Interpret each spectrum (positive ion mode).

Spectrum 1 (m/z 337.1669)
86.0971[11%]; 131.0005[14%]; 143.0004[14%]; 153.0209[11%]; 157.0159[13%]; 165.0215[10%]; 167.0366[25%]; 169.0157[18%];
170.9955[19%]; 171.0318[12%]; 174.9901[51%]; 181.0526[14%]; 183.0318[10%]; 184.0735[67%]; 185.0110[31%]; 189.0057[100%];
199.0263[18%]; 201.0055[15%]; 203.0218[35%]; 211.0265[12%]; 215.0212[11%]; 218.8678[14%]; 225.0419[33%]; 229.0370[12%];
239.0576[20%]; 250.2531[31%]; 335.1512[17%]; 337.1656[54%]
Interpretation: Reads as metal adduct ion. Estimated probability 0.88. Observed at 6.0 min.

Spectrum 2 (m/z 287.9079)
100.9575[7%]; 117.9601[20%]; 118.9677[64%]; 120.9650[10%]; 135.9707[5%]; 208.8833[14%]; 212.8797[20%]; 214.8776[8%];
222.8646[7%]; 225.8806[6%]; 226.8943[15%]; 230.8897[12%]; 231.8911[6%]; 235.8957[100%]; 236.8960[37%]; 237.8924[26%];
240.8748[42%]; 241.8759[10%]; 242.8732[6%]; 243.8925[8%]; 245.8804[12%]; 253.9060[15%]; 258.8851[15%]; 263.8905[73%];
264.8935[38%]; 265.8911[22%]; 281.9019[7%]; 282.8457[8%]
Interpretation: Reads as inorganic or metal-containing ion. Estimated probability 0.80. Observed at 6.1 min.

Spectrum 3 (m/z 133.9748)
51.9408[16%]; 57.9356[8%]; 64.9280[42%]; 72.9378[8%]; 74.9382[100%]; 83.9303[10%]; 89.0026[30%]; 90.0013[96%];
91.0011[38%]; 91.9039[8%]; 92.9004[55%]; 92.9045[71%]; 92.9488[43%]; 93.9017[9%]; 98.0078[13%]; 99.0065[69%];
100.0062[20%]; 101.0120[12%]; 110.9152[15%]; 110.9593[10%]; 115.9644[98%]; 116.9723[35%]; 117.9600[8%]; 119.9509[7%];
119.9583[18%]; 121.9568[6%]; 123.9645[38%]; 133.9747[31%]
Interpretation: Reads as inorganic or metal-containing ion. Estimated probability 0.80. Observed at 6.2 min.

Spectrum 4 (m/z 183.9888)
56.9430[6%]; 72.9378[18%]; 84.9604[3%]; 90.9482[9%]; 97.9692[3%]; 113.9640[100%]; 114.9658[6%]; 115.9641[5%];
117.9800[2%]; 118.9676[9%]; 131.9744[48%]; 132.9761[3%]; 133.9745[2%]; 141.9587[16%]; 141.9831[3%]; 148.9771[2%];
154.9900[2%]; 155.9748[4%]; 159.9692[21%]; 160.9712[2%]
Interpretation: Reads as inorganic or metal-containing ion. Estimated probability 0.80. Observed at 6.3 min.

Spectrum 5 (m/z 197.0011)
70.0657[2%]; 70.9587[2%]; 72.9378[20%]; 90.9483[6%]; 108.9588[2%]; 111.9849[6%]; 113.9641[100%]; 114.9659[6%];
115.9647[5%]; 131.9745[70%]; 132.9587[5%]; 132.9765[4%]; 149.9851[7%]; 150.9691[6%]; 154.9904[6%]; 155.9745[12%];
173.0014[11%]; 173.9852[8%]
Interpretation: Reads as inorganic or metal-containing ion. Estimated probability 0.80. Observed at 6.6 min.

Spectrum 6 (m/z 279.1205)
80.9484[22%]; 84.9610[10%]; 149.0234[28%] <C8H5O3+>; 221.1158[11%] <C11H18NaO3+ (C2H2O2 lost)>; 279.1208[100%] <precursor>
Interpretation: Best ion formula, uncertain: C13H20NaO5+. Estimated probability 0.54. Observed at 10.0 min.

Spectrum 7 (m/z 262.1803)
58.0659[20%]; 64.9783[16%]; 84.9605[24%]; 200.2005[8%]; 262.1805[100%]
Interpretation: Best ion formula, uncertain: C16H24NO2+. Observed at 10.1 min.

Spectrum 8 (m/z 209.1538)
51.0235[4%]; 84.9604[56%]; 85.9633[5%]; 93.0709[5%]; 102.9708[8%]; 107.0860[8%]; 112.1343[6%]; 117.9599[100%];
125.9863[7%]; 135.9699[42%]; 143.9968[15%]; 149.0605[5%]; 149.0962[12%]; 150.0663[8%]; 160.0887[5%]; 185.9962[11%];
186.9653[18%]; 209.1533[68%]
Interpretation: Best ion formula, uncertain: C13H21O2+. This ion alone may not settle the call. Much of the strong signal is not assigned to this ion. Observed at 10.2 min.

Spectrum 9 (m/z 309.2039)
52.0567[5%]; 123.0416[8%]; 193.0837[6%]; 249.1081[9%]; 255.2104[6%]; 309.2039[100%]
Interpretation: Best ion formula, uncertain: C16H30NaO4+. Observed at 10.3 min.

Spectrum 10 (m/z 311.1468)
55.0553[14%] <C4H7+>; 57.0709[37%] <C4H9+>; 68.9799[19%]; 69.0708[70%] <C5H9+>; 71.0863[23%] <C5H11+>; 81.0707[38%] <C6H9+>; 83.0863[61%] <C6H11+>; 95.0863[40%] <C7H11+>;
97.1018[49%] <C7H13+>; 109.1020[44%] <C8H13+>; 111.1176[31%] <C8H15+>; 121.1022[20%] <C9H13+>; 123.0425[48%] <C5H8NaO2+>; 123.1176[33%] <C9H15+>; 140.1145[16%]; 149.1333[22%] <C11H17+>;
223.0962[23%]; 237.1115[53%] <C11H18NaO4+ (C3H6O2 lost)>; 253.1431[18%] <C12H22NaO4+ (C2H2O2 lost)>; 307.7545[19%]; 311.1479[100%] <precursor>
Interpretation: Likely formula C14H24O6 ([M+Na]+, ion C14H24NaO6+). Estimated probability 0.89. Observed at 10.7 min.

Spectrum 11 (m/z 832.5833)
57.0706[3%]; 60.0815[3%]; 71.0737[3%]; 71.0861[2%]; 81.0704[2%]; 86.0970[36%] <C5H12N+>; 95.0860[3%]; 125.0000[5%];
146.9819[33%] <C2H5NaO4P+>; 184.0735[100%]; 649.5150[8%]
Interpretation: Best ion formula, uncertain: C46H84NNaO8P+. Class: Glycerophospholipids. Estimated probability 0.81. Observed at 10.7 min.

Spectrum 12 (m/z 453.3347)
62.9885[5%]; 91.0112[6%]; 123.0417[8%] <C5H8NaO2+>; 187.0369[100%] <C9H8NaO3+>; 188.0417[8%]; 413.2704[11%]; 453.3331[23%] <precursor>
Interpretation: Best ion formula, uncertain: C28H46NaO3+. Estimated probability 0.58. Observed at 11.2 min.
Structure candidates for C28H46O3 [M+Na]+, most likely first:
- 0.11 Cc1c(O)cc2c(c1C=O)OC(C)(CCCC(C)CCCC(C)CCCC(C)C)CC2
- 0.10 Cc1cc(O)c(C=O)c2c1OC(C)(CCCC(C)CCCC(C)CCCC(C)C)CC2
- 0.06 CC(=O)c1c(O)ccc2c1OC(C)(CCCC(C)CCCC(C)CCCC(C)C)CC2
- 0.04 CC(=O)c1cc2c(cc1O)OC(C)(CCCC(C)CCCC(C)CCCC(C)C)CC2
- 0.69 other

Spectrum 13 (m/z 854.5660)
50.9531[3%]; 51.0191[3%]; 67.0549[5%] <C5H7+>; 69.0706[7%] <C5H9+>; 71.0737[4%]; 79.0549[8%] <C6H7+>; 81.0705[13%] <C6H9+>; 86.0970[72%] <C5H12N+>;
87.9797[3%]; 91.0547[5%] <C7H7+>; 93.0706[8%] <C7H9+>; 95.0863[8%] <C7H11+>; 117.0700[4%] <C9H9+>; 131.0859[5%] <C10H11+>; 146.9819[100%] <C2H5NaO4P+>; 184.0735[31%];
313.1691[4%]; 497.2313[3%]; 638.2505[4%]; 671.5001[21%]; 672.5015[4%]
Interpretation: Likely formula C48H82NO8P ([M+Na]+, ion C48H82NNaO8P+). Class: Glycerophospholipids. Estimated probability 0.89. Observed at 13.8 min.

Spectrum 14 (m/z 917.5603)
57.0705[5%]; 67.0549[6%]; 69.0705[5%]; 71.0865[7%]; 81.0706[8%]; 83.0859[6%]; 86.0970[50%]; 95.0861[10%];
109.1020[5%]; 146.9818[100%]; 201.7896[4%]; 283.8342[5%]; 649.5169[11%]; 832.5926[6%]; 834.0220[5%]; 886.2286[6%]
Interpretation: Small ions: 95.0861 C7H11+, 86.0970 C5H12N+, 83.0859 C6H11+, 81.0706 C6H9+, 69.0705 C5H9+, 67.0549 C5H7+, 57.0705 C4H9+. No formula scored well. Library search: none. Observed at 13.8 min.

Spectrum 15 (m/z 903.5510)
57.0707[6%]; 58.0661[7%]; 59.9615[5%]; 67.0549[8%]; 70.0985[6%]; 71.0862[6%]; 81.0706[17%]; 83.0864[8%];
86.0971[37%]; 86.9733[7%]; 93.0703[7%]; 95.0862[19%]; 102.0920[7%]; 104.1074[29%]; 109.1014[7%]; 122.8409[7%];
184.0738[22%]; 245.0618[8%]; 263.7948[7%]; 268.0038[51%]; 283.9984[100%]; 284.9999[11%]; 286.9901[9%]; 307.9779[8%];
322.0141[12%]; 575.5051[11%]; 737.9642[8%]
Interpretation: Small ions: 109.1014 C8H13+, 104.1074 C5H14NO+, 102.0920 C5H12NO+, 95.0862 C7H11+, 93.0703 C7H9+, 86.0971 C5H12N+, 83.0864 C6H11+, 81.0706 C6H9+, 71.0862 C5H11+, 67.0549 C5H7+, 57.0707 C4H9+. No formula scored well. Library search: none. Observed at 14.0 min.

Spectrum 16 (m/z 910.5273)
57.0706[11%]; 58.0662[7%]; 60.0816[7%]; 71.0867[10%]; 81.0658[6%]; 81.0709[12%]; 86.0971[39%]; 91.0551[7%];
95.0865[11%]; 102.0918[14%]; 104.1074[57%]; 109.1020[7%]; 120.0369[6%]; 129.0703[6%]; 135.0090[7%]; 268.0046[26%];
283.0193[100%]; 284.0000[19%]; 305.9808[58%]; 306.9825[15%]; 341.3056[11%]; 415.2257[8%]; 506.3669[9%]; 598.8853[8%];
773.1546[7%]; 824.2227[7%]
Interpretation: Small ions: 129.0703 C10H9+, 109.1020 C8H13+, 104.1074 C5H14NO+, 102.0918 C5H12NO+, 95.0865 C7H11+, 91.0551 C7H7+, 86.0971 C5H12N+, 81.0709 C6H9+, 60.0816 C3H10N+, 57.0706 C4H9+. No formula scored well. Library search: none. Observed at 14.0 min.

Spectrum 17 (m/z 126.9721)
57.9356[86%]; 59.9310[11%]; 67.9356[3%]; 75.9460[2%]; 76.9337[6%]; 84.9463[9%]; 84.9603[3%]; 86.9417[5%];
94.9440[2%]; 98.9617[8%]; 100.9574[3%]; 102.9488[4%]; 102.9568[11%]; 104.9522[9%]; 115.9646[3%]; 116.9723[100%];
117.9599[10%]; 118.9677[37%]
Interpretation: Reads as inorganic or metal-containing ion. Estimated probability 0.80. Observed at 14.0 min.

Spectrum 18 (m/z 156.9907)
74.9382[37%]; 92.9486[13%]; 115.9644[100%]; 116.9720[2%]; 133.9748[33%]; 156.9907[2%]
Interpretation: Reads as inorganic or metal-containing ion. Estimated probability 0.80. Observed at 14.0 min.

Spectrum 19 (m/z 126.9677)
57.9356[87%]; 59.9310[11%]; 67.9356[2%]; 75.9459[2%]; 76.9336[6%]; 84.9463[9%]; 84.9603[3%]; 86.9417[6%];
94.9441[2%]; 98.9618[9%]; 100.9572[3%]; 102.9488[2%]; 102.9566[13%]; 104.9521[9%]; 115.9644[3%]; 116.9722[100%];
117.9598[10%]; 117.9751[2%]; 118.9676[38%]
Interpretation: Reads as inorganic or metal-containing ion. Estimated probability 0.80. Observed at 14.0 min.

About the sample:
Instrument: Q Exactive
Sample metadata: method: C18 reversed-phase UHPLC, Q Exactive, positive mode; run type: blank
Project: Lab Serum Samples - No Phree Kit 020520
Tags: mouse, serum
